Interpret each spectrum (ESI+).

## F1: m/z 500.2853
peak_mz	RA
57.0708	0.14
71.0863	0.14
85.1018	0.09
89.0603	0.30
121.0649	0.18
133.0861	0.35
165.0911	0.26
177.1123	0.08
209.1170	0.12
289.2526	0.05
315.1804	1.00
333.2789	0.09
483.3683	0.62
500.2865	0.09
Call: Low-mass fragments fit 133.0861 C6H13O3+, 121.0649 C8H9O+, 89.0603 C4H9O2+, 85.1018 C6H13+, 71.0863 C5H11+. RT 8.8 min.

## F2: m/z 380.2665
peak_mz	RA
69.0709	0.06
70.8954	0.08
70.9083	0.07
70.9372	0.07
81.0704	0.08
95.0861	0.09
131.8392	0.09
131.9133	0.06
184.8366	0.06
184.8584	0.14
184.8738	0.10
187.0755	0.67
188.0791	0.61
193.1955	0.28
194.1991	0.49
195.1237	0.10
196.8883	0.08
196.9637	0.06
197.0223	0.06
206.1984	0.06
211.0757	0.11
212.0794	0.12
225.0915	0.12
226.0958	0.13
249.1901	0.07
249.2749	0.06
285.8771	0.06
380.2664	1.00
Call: Low-mass fragments fit 95.0861 C7H11+, 81.0704 C6H9+. RT 8.8 min.

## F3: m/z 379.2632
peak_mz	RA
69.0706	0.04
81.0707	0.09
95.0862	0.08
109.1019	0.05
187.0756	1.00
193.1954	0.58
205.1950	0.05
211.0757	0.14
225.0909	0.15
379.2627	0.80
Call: Low-mass fragments fit 109.1019 C8H13+, 95.0862 C7H11+, 81.0707 C6H9+. RT 8.9 min.

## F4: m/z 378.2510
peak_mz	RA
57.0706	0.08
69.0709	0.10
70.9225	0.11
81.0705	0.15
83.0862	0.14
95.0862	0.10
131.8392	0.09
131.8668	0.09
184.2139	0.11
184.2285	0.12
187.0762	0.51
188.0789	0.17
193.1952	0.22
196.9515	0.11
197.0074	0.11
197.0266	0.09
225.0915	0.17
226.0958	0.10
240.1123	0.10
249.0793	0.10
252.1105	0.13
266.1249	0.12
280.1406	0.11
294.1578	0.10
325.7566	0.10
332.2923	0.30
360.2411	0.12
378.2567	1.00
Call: Neutral losses: H2O to 360.2411. Low-mass fragments fit 95.0862 C7H11+, 83.0862 C6H11+, 81.0705 C6H9+, 57.0706 C4H9+. RT 8.9 min.

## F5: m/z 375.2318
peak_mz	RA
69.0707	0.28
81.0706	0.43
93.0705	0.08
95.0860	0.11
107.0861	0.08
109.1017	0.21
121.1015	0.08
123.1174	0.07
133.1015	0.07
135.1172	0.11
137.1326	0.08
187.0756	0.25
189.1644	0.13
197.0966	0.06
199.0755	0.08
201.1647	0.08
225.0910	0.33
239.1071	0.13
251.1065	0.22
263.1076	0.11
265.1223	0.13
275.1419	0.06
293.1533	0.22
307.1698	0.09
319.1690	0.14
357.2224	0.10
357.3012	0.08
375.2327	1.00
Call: Best ion formula, uncertain: C26H31O2+. Confidence 0.78. RT 8.9 min.
Peak formulas, by exact mass: 69.0707 C5H9+; 81.0706 C6H9+; 93.0705 C7H9+; 95.0860 C7H11+; 107.0861 C8H11+; 109.1017 C8H13+; 121.1015 C9H13+; 123.1174 C9H15+; 133.1015 C10H13+; 135.1172 C10H15+; 137.1326 C10H17+; 187.0756 C12H11O2+; 189.1644 C14H21+; 197.0966 C14H13O+; 199.0755 C13H11O2+; 201.1647 C15H21+; 239.1071 C16H15O2+; 263.1076 C18H15O2+; 307.1698 C21H23O2+ loss of C5H8; 357.2224 C26H29O+ loss of H2O; 375.2327 C26H31O2+ precursor

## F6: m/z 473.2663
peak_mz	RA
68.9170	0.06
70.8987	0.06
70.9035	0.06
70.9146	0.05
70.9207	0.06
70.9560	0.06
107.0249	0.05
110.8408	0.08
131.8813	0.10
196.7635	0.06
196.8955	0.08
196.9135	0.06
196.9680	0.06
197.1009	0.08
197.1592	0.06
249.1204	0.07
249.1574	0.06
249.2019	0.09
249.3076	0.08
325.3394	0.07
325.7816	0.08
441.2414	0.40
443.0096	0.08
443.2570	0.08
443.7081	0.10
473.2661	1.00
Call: Neutral losses: CH2O to 443.2570, CH4O to 441.2414. RT 9.0 min.

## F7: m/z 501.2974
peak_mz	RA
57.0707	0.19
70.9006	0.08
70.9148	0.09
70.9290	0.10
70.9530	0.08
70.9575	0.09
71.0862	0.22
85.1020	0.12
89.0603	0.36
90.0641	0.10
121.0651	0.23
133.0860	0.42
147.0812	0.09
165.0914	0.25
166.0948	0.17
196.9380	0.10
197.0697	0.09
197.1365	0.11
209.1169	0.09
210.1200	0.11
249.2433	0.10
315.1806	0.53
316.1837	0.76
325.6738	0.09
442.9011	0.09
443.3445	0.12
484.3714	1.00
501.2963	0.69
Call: Low-mass fragments fit 121.0651 C8H9O+, 89.0603 C4H9O2+, 85.1020 C6H13+, 71.0862 C5H11+. RT 9.0 min.

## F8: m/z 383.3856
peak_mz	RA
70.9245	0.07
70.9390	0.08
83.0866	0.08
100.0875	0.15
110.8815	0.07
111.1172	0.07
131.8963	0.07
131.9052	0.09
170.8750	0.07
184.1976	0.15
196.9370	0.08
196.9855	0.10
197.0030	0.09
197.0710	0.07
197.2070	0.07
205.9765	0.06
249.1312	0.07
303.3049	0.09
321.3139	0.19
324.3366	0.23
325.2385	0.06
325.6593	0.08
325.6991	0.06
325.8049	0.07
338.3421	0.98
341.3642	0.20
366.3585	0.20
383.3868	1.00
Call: Low-mass fragments fit 111.1172 C8H15+, 100.0875 C4H10N3+. RT 9.0 min.

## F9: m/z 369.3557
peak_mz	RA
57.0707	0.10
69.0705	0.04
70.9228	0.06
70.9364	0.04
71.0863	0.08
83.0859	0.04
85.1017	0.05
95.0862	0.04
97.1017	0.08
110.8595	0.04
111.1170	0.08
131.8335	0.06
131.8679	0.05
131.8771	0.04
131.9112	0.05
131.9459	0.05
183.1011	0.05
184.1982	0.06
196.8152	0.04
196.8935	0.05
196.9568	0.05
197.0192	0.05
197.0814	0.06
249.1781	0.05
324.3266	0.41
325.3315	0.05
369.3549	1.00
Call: Low-mass fragments fit 111.1170 C8H15+, 97.1017 C7H13+, 95.0862 C7H11+, 85.1017 C6H13+, 83.0859 C6H11+, 71.0863 C5H11+, 69.0705 C5H9+. RT 9.0 min.

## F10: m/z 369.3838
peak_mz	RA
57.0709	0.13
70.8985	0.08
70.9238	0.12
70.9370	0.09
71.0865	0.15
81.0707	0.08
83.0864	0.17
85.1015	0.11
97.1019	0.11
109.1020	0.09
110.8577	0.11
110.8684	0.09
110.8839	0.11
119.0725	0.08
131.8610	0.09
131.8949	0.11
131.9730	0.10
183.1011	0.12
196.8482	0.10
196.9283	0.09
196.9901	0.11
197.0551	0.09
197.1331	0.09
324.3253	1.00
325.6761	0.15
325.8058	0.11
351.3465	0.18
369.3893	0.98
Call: Low-mass fragments fit 109.1020 C8H13+, 97.1019 C7H13+, 85.1015 C6H13+, 83.0864 C6H11+, 81.0707 C6H9+. RT 9.0 min.

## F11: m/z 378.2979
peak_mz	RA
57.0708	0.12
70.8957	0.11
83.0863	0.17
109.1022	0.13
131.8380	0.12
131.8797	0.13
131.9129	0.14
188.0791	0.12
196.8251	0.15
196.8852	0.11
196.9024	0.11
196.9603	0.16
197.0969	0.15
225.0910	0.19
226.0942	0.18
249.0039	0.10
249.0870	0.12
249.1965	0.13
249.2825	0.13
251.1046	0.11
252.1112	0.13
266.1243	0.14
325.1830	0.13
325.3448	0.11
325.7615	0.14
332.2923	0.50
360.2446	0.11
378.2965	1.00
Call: Low-mass fragments fit 109.1022 C8H13+, 83.0863 C6H11+. RT 9.1 min.

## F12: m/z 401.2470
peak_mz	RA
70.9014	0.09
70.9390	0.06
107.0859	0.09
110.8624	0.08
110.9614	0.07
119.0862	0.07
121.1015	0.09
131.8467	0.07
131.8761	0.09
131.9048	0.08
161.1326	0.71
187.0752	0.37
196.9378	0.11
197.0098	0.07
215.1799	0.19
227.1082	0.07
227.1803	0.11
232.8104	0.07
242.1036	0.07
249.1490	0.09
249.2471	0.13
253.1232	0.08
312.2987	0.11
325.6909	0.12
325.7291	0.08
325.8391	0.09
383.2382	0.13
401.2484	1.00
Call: Neutral losses: H2O to 383.2382. Low-mass fragments fit 121.1015 C9H13+, 119.0862 C9H11+, 107.0859 C8H11+. RT 9.2 min.

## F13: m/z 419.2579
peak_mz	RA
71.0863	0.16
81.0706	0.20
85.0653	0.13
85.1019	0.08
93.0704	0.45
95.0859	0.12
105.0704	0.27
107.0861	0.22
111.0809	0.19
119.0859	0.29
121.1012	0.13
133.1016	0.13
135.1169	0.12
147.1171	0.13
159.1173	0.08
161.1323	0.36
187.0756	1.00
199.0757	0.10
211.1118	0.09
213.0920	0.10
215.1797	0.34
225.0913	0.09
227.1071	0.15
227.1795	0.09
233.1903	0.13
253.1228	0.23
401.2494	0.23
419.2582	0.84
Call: Neutral losses: H2O to 401.2494. Low-mass fragments fit 159.1173 C12H15+, 147.1171 C11H15+, 133.1016 C10H13+, 119.0859 C9H11+, 111.0809 C7H11O+, 107.0861 C8H11+, 105.0704 C8H9+, 95.0859 C7H11+, 93.0704 C7H9+, 85.1019 C6H13+, 85.0653 C5H9O+, 81.0706 C6H9+, 71.0863 C5H11+. RT 9.2 min.

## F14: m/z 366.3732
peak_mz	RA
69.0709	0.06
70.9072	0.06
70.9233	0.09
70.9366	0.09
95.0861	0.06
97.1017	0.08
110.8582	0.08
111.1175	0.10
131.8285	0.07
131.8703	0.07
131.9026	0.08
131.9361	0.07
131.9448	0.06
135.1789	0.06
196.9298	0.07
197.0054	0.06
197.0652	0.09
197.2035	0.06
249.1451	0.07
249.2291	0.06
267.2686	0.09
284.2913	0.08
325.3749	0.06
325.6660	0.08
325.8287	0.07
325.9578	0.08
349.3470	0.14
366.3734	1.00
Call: Ion formula C24H48NO+; adduct and structure open. RT 9.3 min.

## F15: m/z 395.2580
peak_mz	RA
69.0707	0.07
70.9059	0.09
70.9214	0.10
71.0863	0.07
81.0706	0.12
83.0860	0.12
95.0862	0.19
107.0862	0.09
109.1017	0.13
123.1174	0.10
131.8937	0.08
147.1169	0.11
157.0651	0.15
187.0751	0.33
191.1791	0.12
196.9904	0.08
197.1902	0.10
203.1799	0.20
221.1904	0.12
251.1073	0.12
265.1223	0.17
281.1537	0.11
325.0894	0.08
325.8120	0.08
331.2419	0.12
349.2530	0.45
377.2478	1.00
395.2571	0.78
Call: Neutral losses: H2O to 377.2478, CH2O2 to 349.2530, CH2O2 + H2O to 331.2419. Low-mass fragments fit 157.0651 C11H9O+, 123.1174 C9H15+, 109.1017 C8H13+, 107.0862 C8H11+, 95.0862 C7H11+, 83.0860 C6H11+, 81.0706 C6H9+, 71.0863 C5H11+, 69.0707 C5H9+. RT 9.4 min.

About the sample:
Sample origin: Halapricum desulfurican
MS platform: Q Exactive
Study design: Intact polar lipids of haloarchaea isolated from hypersaline lakes were profiled by LC-MS/MS. Each species or strain was run once, so the design compares organisms without replicates.
Material: archaeal cells, intact polar lipids
Strain: HSR12-1
Dataset: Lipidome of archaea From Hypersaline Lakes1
Keywords: hypersaline lakes, lipids, archaea, sulfur-respiring haloarchaea
Accession: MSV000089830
